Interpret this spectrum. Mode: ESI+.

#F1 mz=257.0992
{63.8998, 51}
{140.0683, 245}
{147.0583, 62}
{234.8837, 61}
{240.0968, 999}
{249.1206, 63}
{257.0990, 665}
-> Formula candidates: C16H17OS+, score 0.16. Retention 328 s.

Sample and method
Source: Homo sapiens
Mass spectrometer: Q Exactive
Material: blood plasma
Extract: methanol-water (4:1)
Method: C18 positive mode Q Exactive
Sampling clock time: 17:20
Time: Visit1
Clinical group: sleep deprivation
Data set: ONR Primary - Human-Plasma
